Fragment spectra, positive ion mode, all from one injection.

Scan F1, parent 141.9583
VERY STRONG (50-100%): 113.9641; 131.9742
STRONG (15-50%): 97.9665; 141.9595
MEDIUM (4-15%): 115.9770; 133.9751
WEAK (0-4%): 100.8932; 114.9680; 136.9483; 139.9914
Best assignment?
Likely inorganic or metal-containing ion. (p = 0.80). Observed at 600 s.

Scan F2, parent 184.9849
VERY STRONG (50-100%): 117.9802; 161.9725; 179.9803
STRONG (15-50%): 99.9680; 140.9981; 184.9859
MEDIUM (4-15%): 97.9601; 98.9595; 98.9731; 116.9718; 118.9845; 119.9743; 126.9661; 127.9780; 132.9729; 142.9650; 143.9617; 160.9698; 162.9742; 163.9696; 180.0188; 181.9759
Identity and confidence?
Likely inorganic or metal-containing ion. (p = 0.80). Observed at 599 s.

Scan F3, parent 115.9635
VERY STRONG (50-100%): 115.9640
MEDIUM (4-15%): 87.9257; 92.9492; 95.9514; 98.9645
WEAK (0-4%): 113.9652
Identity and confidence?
Likely inorganic or metal-containing ion. This scan alone may not settle the call. (p = 0.74). Observed at 598 s.

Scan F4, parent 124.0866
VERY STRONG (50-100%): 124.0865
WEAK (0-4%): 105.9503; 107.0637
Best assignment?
Ion formula probably C6H10N3+. This scan alone may not settle the call. Observed at 595 s.

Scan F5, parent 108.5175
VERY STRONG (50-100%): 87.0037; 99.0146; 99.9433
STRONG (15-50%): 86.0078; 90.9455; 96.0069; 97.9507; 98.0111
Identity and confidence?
Likely inorganic or metal-containing ion. This scan alone may not settle the call. (p = 0.75). Observed at 600 s.

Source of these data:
Source: Homo sapiens
Acquired on: maXis
Preparation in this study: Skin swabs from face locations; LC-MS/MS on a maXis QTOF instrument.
Material: facial skin swab
Time: day 1, 24 hours after first use
Treatment: Colgate facial cleanser
Data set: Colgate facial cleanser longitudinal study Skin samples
Tags: Facial cleanser, skin, temporal
